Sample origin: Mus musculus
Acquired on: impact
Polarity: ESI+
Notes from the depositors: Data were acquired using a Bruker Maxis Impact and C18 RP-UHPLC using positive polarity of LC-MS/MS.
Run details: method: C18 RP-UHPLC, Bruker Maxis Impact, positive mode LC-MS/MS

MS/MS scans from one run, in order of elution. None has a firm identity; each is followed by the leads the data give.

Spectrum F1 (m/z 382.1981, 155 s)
201.1220 7
182.0812 7 C9H12NO3+
174.1313 7
173.1288 100 C8H17N2O2+
165.0547 9 C9H9O3+
136.0752 33
128.1069 5 C7H14NO+
120.0810 7
110.0722 8 C5H8N3+
86.0976 26
Assignment: Ion C18H28N3O6+, likely [M+H]+ of C18H27N3O6; structure open.
Possible structures for C18H27N3O6 [M+H]+ (probability): Ser-Leu-Tyr, CC(C)CC(NC(=O)C(N)CO)C(=O)NC(Cc1ccc(O)cc1)C(=O)O: 30%; Ser-Ile-Tyr, CCC(C)C(NC(=O)C(N)CO)C(=O)NC(Cc1ccc(O)cc1)C(=O)O: 12%; none of these: 58%

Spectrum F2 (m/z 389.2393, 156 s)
231.1700 38 C11H23N2O3+
159.0771 45 C6H11N2O3+
141.0652 61 C6H9N2O2+
136.0754 26
131.0814 55 C5H11N2O2+
129.1028 38
120.0815 23
113.0727 29
110.0717 24 C5H8N3+
86.0979 100
Assignment: Ion C17H33N4O6+, likely [M+H]+ of C17H32N4O6; structure open.
Possible structures for C17H32N4O6 [M+H]+ (probability): CC(C)CC(NC(=O)C(NC(=O)CN)C(C)O)C(=O)NC(C(=O)O)C(C)C (in silico): 11%; CCC(C)C(NC(=O)C(NC(=O)CN)C(C)O)C(=O)NC(C(=O)O)C(C)C (in silico): 3%; none of these: 86%

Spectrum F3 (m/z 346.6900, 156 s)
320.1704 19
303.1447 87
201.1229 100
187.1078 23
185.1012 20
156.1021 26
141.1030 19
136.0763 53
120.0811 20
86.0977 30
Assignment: No formula scored well. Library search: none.
